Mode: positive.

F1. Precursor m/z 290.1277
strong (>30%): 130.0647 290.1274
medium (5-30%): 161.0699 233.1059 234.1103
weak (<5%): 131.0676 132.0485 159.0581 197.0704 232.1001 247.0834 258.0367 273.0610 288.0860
Ion C18H16N3O+, likely [M+H]+ of C18H15N3O; structure open. (p = 0.88). It comes off at 3.8 min.
Peaks:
  290.1274: C18H16N3O+ (precursor)
  247.0834: C16H11N2O+ (loss of C2H5N)
  233.1059: C16H13N2+ (loss of C2H3NO)
  197.0704: C12H9N2O+ (loss of C6H7N)
  161.0699: C9H9N2O+
  130.0647: C9H8N+

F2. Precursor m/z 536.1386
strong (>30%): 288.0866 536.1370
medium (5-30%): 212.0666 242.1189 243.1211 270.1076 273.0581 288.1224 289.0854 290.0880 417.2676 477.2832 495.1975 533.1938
Ion formula probably C24H26NO13+. (p = 0.58). It comes off at 3.8 min.
Peaks:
  536.1370: C24H26NO13+ (precursor)
  289.0854: C19H13O3+
  288.1224: C16H18NO4+
  288.0866: C15H14NO5+
  273.0581: C11H13O8+
  243.1211: C12H19O5+

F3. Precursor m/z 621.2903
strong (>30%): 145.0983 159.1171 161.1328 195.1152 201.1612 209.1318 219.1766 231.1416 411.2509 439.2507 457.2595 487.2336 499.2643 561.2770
Ion formula probably C32H45O12+. (p = 0.60). It comes off at 3.8 min.
Peaks:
  499.2643: C29H39O7+
  487.2336: C27H35O8+
  439.2507: C20H39O10+
  411.2509: C26H35O4+
  209.1318: C16H17+
  201.1612: C15H21+
  195.1152: C15H15+
  161.1328: C12H17+
  159.1171: C12H15+

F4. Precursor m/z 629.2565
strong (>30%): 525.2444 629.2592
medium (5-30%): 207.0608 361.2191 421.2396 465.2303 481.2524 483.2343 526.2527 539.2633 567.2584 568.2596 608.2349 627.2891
Ion C31H42NaO12+, likely [M+Na]+ of C31H42O12; structure open. (p = 0.90). It comes off at 3.8 min.
Peaks:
  629.2592: C31H42NaO12+ (precursor)
  207.0608: C9H12NaO4+

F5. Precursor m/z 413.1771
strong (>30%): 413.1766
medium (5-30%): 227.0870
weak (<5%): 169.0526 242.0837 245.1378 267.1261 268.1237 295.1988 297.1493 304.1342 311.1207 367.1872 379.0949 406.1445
Ion formula probably C20H29O9+. A better scan would help confirm this. It comes off at 3.8 min.

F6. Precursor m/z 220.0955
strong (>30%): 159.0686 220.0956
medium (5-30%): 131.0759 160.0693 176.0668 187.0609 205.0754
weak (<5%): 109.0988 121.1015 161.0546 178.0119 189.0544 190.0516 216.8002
Composition C12H14NO3+; not identified further. A better scan would help confirm this. It comes off at 3.9 min.

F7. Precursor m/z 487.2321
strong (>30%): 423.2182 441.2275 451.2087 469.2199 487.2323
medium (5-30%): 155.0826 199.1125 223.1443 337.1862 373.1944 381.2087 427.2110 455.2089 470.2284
Ion formula probably C27H35O8+. It comes off at 3.7 min.

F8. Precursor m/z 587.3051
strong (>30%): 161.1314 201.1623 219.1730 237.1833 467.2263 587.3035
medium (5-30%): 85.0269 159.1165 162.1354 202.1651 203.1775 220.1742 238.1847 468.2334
Ion formula probably C29H47O12+. (p = 0.80). It comes off at 3.8 min.
Peaks:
  587.3035: C29H47O12+ (precursor)
  467.2263: C24H35O9+
  237.1833: C15H25O2+
  219.1730: C15H23O+
  203.1775: C15H23+
  201.1623: C15H21+
  161.1314: C12H17+
  159.1165: C12H15+
  85.0269: C4H5O2+

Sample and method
Species: Citrus sinensis
MS platform: maXis 4G
Preparation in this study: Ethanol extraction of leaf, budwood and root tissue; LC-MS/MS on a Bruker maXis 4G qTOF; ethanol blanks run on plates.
Disease rating: 3
Extract: ethanol
Strain: Valencia scion
Setting: orchard grove
Material: Budwood
Genotype: rootstock Swingle
Study: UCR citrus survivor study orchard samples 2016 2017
